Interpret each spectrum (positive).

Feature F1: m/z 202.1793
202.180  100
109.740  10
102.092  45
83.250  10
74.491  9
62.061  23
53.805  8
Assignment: [M+H]+ of C11H23NO2; probably 4-Hydroxy-1-(2-hydroxyethyl)-2,2,6,6-tetramethylpiperidine, CC1(C)CC(O)CC(C)(C)N1CCO or a near isomer. RT 826 s. Collision energy 35.
Candidates for C11H23NO2 [M+H]+, with the chance of each: 4-Hydroxy-1-(2-hydroxyethyl)-2,2,6,6-tetramethylpiperidine, CC1(C)CC(O)CC(C)(C)N1CCO, p=35%; other, p=65%
Peak assignments: 62.061: C2H8NO+ loss of C9H16O; 102.092: C5H12NO+ loss of C6H12O; 202.180: precursor

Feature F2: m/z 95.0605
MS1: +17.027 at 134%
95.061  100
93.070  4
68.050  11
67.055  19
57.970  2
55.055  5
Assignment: C5H7N2+; most likely C5H6N2 as [M+H]+. No structure assigned. RT 830 s. Collision energy 35.

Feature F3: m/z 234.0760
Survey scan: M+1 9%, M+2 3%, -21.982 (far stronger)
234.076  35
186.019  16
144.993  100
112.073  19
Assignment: Tentatively C[N+](C)(CCO)CCCS(=O)(=O)[O-] (C7H17NO4S, [M+Na]+). Class: Organic sulfonic acids and derivatives. RT 833 s. Collision energy 35.
Candidates for C7H17NO4S [M+Na]+, with the chance of each: C[N+](C)(CCO)CCCS(=O)(=O)[O-], p=52%; other, p=48%
Peak assignments: 112.073: C4H11NNaO+ loss of C3H6O3S; 144.993: C3H6NaO3S+ loss of C4H11NO; 234.076: precursor

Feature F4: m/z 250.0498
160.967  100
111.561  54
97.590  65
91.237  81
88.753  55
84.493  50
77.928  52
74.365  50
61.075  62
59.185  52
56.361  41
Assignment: Ion formula probably C7H17KNO4S+. This ion alone may not settle the call. Some main peaks are unassigned, so the spectrum may be mixed. RT 836 s. Collision energy 35.

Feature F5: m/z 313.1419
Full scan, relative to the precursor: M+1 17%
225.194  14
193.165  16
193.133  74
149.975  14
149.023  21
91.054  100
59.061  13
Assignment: [M+H]+ of C19H20O4; probably Benzyl butyl phthalate, CCCCOC(=O)c1ccccc1C(=O)OCc1ccccc1 or a near isomer. Some main peaks are unassigned, so the spectrum may be mixed. RT 836 s. Collision energy 35.

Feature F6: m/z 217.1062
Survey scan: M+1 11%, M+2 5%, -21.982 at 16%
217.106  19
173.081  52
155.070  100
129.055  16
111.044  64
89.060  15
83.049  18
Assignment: [M+H]+ of C10H16O5; a weak lead is Lactone G (AA-DEG), O=C1CCCCC(=O)OCCOCCO1 or something close to it. RT 840 s. Collision energy 35.
Candidates for C10H16O5 [M+H]+, with the chance of each: Lactone G (AA-DEG), O=C1CCCCC(=O)OCCOCCO1, p=31%; other, p=69%
Peak assignments: 83.049: C5H7O+ loss of C5H10O4; 89.060: C4H9O2+ loss of C6H8O3; 111.044: C6H7O2+ loss of C4H10O3; 129.055: C6H9O3+ loss of C4H8O2; 155.070: C8H11O3+ loss of C2H6O2; 173.081: C8H13O4+ loss of C2H4O; 217.106: precursor

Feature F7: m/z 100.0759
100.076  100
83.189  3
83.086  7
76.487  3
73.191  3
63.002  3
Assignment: The ion is C5H10NO+. A better scan would help confirm this. RT 840 s. Collision energy 35.

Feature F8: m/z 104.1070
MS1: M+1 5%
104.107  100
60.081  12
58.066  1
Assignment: Ion formula probably C5H14NO+. RT 846 s. Collision energy 35.
Peak assignments: 58.066: C3H8N+ loss of C2H6O; 60.081: C3H10N+ loss of C2H4O; 104.107: precursor

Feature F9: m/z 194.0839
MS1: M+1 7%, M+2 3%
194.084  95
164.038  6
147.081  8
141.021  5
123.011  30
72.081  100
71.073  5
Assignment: Ion formula probably C7H16NO3S+. RT 850 s. Collision energy 35.
Peak assignments: 72.081: C4H10N+ loss of C3H6O3S; 123.011: C3H7O3S+ loss of C4H9N; 164.038: C5H10NO3S+ loss of C2H6; 194.084: precursor

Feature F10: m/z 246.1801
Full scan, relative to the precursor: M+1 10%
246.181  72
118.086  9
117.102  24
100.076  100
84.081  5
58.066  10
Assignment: C11H24N3O3+; most likely C11H24N3O3 as [M]+. No structure assigned. Class: Carboxylic acids and derivatives. RT 850 s. Collision energy 35.
Candidates for C11H24N3O3 [M]+, with the chance of each: C[N+](C)(C)CC(=O)NCCCCC(N)C(=O)O, p=22%; C[N+](C)(C)CC(=O)NC(CCCCN)C(=O)O (in silico), p=12%; other, p=66%
Peak assignments: 58.066: C3H8N+ loss of C8H16N2O3; 84.081: C5H10N+ loss of C6H14N2O3; 100.076: C5H10NO+ loss of C6H14N2O2; 117.102: C5H13N2O+ loss of C6H11NO2; 118.086: C5H12NO2+ loss of C6H12N2O; 246.181: precursor

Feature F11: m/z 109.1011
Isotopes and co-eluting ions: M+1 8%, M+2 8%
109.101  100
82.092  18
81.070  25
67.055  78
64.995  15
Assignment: Ion formula probably C8H13+. RT 853 s. Collision energy 35.
Peak assignments: 67.055: C5H7+ loss of C3H6; 81.070: C6H9+ loss of C2H4; 109.101: precursor

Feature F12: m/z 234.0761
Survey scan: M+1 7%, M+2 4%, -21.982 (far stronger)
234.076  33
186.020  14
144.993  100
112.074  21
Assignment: Tentatively C[N+](C)(CCO)CCCS(=O)(=O)[O-] (C7H17NO4S, [M+Na]+). Class: Organic sulfonic acids and derivatives. RT 856 s. Collision energy 35.
Candidates for C7H17NO4S [M+Na]+, with the chance of each: C[N+](C)(CCO)CCCS(=O)(=O)[O-], p=52%; other, p=48%
Peak assignments: 112.074: C4H11NNaO+ loss of C3H6O3S; 144.993: C3H6NaO3S+ loss of C4H11NO; 234.076: precursor

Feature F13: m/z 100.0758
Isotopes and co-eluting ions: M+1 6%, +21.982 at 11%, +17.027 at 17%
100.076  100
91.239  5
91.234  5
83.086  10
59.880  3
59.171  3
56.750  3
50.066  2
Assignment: Ion formula probably C5H10NO+. RT 863 s. Collision energy 35.

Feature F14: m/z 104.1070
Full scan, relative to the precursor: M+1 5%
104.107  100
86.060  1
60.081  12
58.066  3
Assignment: [M]+ of C5H14NO; a weak lead is Choline, C[N+](C)(C)CCO or something close to it. Class: Organonitrogen compounds. RT 870 s. Collision energy 35.
Candidates for C5H14NO [M]+, with the chance of each: Choline, C[N+](C)(C)CCO, p=47%; other, p=53%
Peak assignments: 58.066: C3H8N+ loss of C2H6O; 60.081: C3H10N+ loss of C2H4O; 104.107: precursor

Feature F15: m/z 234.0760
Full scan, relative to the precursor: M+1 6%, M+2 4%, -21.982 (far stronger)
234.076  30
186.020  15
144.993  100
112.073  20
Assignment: Tentatively C[N+](C)(CCO)CCCS(=O)(=O)[O-] (C7H17NO4S, [M+Na]+). Class: Organic sulfonic acids and derivatives. RT 880 s. Collision energy 35.
Candidates for C7H17NO4S [M+Na]+, with the chance of each: C[N+](C)(CCO)CCCS(=O)(=O)[O-], p=53%; other, p=47%
Peak assignments: 112.073: C4H11NNaO+ loss of C3H6O3S; 144.993: C3H6NaO3S+ loss of C4H11NO; 234.076: precursor

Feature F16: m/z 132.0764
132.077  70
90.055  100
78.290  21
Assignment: C4H10N3O2+; most likely C4H9N3O2 as [M+H]+. No structure assigned. Class: Carboxylic acids and derivatives. A better scan would help confirm this. The spectrum may be mixed. RT 887 s. Collision energy 35.
Candidates for C4H9N3O2 [M+H]+, with the chance of each: Creatine, CN(CC(=O)O)C(=N)N, p=40%; other, p=60%
Peak assignments: 90.055: C3H8NO2+ loss of CH2N2; 132.077: precursor

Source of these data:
Organism or sample type: Mus musculus
Acquired on: Thermo Q Exactive Orbitrap
Sample metadata: genotype: Akita (diabetic dam); material: placenta; method: HILIC, polarity switching, 13C-glucose tracing; chromatography: HILIC; SeQuant ZIC-HILIC (150 x 2.1mm,5um)
Project: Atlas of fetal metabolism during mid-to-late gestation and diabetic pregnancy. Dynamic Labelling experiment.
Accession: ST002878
